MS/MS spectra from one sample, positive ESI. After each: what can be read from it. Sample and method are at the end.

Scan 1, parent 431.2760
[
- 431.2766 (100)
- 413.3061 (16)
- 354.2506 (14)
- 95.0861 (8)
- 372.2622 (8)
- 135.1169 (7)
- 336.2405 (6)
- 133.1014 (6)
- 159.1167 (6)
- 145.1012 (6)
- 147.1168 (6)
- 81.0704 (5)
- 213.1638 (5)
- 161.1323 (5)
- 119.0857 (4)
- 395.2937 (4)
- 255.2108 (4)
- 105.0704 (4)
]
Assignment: C24H40NaO5+; most likely C24H40O5 as [M+Na]+. No structure assigned. Retention time: 4.9 min.
Possible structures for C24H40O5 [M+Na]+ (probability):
CC(C(=O)OCCO)C1CCC2C3C(O)CC4CC(O)CCC4(C)C3CCC12C: 15%
other: 85%

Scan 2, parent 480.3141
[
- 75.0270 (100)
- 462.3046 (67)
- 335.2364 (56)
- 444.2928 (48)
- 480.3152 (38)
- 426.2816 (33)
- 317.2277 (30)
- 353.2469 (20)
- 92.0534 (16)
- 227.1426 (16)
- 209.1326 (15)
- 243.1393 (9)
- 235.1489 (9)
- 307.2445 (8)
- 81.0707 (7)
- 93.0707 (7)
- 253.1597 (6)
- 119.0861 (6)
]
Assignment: Precursor loses H2O to 462.3046. Tentatively CSCCNC(=O)CCC(C)C1CCC2C3C(=O)CC4CC(O)CCC4(C)C3CC(O)C12C or a related isomer (C27H45NO4S, [M+H]+). Class: Steroids and steroid derivatives. Retention time: 5.0 min.
Possible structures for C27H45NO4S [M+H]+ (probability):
CSCCNC(=O)CCC(C)C1CCC2C3C(=O)CC4CC(O)CCC4(C)C3CC(O)C12C: 32%
other: 68%

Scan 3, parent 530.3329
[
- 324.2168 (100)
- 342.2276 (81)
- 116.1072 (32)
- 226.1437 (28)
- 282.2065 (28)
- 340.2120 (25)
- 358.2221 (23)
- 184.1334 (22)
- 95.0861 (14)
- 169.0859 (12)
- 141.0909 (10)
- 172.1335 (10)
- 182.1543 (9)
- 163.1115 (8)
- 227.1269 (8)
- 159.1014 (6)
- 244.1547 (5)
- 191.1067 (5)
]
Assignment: Best ion formula, uncertain: C27H48NO9+. Retention time: 5.3 min.

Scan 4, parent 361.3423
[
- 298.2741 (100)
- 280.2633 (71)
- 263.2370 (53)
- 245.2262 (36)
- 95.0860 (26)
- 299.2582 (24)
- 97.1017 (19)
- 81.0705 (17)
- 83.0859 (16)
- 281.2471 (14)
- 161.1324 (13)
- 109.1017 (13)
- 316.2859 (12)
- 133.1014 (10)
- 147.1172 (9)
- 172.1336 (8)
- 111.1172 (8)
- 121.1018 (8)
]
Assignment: Precursor loses C2H7N to 316.2859. Small ions: 161.1324 C12H17+, 97.1017 C7H13+, 95.0860 C7H11+, 83.0859 C6H11+, 81.0705 C6H9+. Candidate ion formulas, none certain: C20H45N2O3+ (score 0.31, explains 75%). Retention time: 5.4 min.

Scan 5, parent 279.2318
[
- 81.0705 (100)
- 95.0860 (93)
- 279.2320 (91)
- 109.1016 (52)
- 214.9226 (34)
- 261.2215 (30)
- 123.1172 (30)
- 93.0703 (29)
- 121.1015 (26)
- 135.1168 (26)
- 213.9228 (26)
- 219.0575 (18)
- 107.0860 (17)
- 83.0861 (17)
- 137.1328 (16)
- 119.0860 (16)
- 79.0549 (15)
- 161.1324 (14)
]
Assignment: Precursor loses H2O to 261.2215. Probably FA 18:3, C18H30O2, as [M+H]+. Retention time: 5.4 min.

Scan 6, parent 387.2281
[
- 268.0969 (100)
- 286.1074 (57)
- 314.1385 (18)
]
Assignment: Candidate ion formulas, none certain: C22H31N2O4+ (score 0.35, explains 62%). Retention time: 5.4 min.

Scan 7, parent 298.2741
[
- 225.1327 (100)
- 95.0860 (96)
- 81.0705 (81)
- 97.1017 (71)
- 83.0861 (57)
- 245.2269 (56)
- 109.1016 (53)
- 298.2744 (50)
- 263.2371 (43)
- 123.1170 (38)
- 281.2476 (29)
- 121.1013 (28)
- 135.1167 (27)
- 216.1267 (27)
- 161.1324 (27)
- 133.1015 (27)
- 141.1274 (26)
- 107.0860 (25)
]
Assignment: Precursor loses NH3 to 281.2476, H2O + NH3 to 263.2371. Composition C18H36NO2+; not identified further. Retention time: 5.4 min.

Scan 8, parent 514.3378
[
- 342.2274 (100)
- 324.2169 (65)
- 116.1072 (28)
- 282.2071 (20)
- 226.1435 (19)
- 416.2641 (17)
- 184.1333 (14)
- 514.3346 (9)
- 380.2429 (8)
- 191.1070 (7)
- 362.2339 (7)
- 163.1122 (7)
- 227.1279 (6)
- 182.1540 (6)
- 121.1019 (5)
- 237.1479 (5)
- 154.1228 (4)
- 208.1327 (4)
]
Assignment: Small ions: 163.1122 C11H15O+, 116.1072 C6H14NO+. Candidate ion formulas, none certain: C27H48NO8+ (score 0.71, explains 90%). Retention time: 5.5 min.

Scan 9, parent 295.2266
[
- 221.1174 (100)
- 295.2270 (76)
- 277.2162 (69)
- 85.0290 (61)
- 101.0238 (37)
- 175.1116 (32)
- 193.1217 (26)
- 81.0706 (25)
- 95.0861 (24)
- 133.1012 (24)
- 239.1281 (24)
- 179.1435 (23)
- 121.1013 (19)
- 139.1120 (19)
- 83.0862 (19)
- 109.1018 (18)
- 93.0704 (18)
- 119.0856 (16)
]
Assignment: Precursor loses H2O to 277.2162. C18H31O3+; most likely C18H30O3 as [M+H]+. No structure assigned. This scan alone may not settle the call. Retention time: 5.6 min.

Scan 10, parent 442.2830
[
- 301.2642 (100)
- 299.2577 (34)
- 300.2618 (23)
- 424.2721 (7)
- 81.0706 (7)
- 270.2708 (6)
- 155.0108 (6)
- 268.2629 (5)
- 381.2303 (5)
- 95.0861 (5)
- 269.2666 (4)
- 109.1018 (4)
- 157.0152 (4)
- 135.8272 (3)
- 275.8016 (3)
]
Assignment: Precursor loses C2H8NO4P to 301.2642. Small ions: 95.0861 C7H11+, 81.0706 C6H9+. Candidate ion formulas, none certain: C22H41N3O4P+ (score 0.14, explains 60%). Retention time: 5.7 min.

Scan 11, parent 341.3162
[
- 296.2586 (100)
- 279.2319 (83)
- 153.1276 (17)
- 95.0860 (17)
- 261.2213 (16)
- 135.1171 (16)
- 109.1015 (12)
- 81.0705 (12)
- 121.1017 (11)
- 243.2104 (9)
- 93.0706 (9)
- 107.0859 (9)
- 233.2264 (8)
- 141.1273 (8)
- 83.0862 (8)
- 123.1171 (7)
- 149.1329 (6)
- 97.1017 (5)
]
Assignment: Precursor loses C2H7N to 296.2586. Small ions: 153.1276 C10H17O+, 109.1015 C8H13+, 95.0860 C7H11+, 93.0706 C7H9+, 81.0705 C6H9+. Candidate ion formulas, none certain: C20H41N2O2+ (score 0.39, explains 75%). Retention time: 6.2 min.

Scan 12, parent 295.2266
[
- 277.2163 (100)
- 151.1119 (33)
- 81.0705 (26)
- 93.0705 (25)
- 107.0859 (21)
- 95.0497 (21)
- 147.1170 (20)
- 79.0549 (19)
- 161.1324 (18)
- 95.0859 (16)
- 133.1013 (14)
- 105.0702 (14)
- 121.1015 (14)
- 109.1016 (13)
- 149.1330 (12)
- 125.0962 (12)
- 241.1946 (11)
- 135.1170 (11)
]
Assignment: Precursor loses H2O to 277.2163, 3 H2O to 241.1946. C18H31O3+; most likely C18H30O3 as [M+H]+. No structure assigned. Retention time: 6.5 min.

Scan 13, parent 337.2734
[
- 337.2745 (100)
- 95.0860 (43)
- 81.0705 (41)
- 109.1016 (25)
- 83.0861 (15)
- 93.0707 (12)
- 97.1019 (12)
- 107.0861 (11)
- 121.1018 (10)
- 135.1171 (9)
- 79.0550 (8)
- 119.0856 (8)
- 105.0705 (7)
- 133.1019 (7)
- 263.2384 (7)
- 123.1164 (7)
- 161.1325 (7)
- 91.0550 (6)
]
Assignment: A weak lead: MG 18:2, C21H38O4, [M+H-H2O]+. Retention time: 7.0 min.

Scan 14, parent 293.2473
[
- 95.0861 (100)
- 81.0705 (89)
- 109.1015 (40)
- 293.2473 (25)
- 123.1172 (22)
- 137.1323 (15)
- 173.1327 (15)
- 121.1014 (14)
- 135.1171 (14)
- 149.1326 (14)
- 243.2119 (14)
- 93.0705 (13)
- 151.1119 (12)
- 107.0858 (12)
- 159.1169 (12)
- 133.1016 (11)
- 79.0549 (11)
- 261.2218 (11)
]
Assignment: Precursor loses CH4O to 261.2218. A weak lead: FA 18:3 methyl ester, C19H32O2, [M+H]+. Retention time: 7.0 min.

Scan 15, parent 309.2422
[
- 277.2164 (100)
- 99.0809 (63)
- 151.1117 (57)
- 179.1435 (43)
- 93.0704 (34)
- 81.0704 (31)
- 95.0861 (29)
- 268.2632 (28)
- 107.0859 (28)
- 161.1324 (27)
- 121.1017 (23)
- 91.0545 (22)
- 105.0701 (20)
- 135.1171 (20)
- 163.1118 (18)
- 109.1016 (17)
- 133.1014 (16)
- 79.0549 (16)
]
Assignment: Precursor loses CH4O to 277.2164. Probably FA 18:3;O methyl ester, C19H32O3, as [M+H]+. Retention time: 7.2 min.

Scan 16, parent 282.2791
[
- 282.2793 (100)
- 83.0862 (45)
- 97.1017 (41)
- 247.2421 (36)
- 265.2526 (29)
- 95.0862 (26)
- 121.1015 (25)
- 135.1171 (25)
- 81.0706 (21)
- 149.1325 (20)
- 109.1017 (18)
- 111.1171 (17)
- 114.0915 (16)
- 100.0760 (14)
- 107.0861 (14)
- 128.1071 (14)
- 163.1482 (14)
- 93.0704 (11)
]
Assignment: Precursor loses NH3 to 265.2526, H2O + NH3 to 247.2421. A weak lead: FA 18:1 amide, C18H35NO, [M+H]+. Retention time: 7.3 min.

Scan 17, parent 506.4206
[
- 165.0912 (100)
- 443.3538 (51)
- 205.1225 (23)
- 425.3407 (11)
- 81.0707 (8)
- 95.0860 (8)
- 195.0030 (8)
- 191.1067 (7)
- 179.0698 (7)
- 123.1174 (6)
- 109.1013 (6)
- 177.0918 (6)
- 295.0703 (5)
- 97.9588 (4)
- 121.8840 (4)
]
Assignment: Best ion formula, uncertain: C31H56NO4+. Retention time: 7.8 min.
Possible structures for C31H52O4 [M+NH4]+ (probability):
CCOC(=O)C(C)CCCC(C)CCCC(C)CCCC1(C)CCc2c(C)c(O)c(C)c(C)c2O1 (in silico): 16%
other: 84%

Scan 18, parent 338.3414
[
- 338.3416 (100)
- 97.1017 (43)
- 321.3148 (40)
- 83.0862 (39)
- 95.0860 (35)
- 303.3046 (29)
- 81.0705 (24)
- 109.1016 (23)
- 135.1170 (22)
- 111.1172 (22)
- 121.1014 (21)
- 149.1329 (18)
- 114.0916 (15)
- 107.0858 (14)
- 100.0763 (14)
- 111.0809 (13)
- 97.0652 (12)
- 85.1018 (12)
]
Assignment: Precursor loses NH3 to 321.3148, H2O + NH3 to 303.3046. C22H44NO+; most likely C22H43NO as [M+H]+. No structure assigned. Retention time: 8.3 min.

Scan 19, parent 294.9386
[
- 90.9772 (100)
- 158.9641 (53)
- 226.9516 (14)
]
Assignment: Likely inorganic or metal-containing ion. Retention time: 8.7 min.

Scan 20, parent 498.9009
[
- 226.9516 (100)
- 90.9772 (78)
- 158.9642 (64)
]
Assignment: Reads as salt cluster ion (C7H3O10F6Na6+). Retention time: 8.8 min.

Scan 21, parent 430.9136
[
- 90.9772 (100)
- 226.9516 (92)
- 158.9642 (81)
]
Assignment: Reads as salt cluster ion (C6H6O12Na7+). Retention time: 8.8 min.

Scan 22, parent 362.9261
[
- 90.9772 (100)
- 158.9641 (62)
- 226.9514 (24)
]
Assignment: Likely inorganic or metal-containing ion. Retention time: 9.0 min.

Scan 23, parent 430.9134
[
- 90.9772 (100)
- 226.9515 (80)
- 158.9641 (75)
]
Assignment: Reads as salt cluster ion (C6H6O12Na7+). Retention time: 9.7 min.

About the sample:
Sample origin: Mus musculus
Instrument: Q Exactive
Preparation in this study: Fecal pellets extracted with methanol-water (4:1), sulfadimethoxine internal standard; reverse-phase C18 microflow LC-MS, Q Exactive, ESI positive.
This injection: material: feces; extract: methanol-water (4:1); diet phase: returned to normal diet; health: healthy; treatment: iron-supplemented diet (0.6% Fe); method: C18 reverse phase, ESI positive, Q Exactive, microflow; time: day 26
Project: 09182020 Mouse diet study microflow
MassIVE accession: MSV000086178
